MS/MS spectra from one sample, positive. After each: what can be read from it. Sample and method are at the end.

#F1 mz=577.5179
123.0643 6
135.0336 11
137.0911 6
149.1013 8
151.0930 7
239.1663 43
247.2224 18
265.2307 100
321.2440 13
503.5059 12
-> The ion is C37H69O4+. A better scan would help confirm this. Observed at 1012 s.

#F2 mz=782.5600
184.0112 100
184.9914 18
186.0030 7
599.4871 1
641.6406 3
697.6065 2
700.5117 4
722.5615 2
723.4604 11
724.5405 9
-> Best ion formula, uncertain: C44H79NO8P+. The selected precursor is its M+2 isotope peak. Observed at 1021 s.

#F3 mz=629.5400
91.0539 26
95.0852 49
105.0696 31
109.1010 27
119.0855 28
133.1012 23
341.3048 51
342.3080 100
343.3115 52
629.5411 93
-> Best ion formula, uncertain: C41H71O4+. The selected precursor is its M+2 isotope peak. Observed at 1033 s.

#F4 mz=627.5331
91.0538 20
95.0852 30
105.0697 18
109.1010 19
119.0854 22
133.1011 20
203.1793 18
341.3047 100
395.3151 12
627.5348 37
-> Best ion formula, uncertain: C41H71O4+. Observed at 1037 s.

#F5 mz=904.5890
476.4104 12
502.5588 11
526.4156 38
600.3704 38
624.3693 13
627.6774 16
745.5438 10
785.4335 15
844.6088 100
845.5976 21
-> Main product ions: 624.3693 C26H59NO13P+, 476.4104 C30H54NO3+. Best ion formula, uncertain: C47H87NO13P+. Observed at 1040 s.

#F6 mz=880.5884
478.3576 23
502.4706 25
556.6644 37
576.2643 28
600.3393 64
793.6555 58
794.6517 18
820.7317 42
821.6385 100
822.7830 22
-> Best ion formula, uncertain: C45H87NO13P+. A better scan would help confirm this. Much of the strong signal is not assigned to this ion. Observed at 1044 s.

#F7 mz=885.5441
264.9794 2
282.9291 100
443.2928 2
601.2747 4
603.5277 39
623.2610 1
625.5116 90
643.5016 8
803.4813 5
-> Best ion formula, uncertain: C45H83NaO13P+. A better scan would help confirm this. Observed at 1045 s.

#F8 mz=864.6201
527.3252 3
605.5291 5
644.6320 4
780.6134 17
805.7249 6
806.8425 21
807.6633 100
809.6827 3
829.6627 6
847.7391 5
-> Best ion formula, uncertain: C46H90NO11S+. A better scan would help confirm this. Much of the strong signal is not assigned to this ion. Observed at 1052 s.

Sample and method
Sample origin: Homo sapiens
Acquired on: LTQ Velos ETD
Material: blood plasma
Method: LC-MS/MS lipidomics, positive mode
Clinical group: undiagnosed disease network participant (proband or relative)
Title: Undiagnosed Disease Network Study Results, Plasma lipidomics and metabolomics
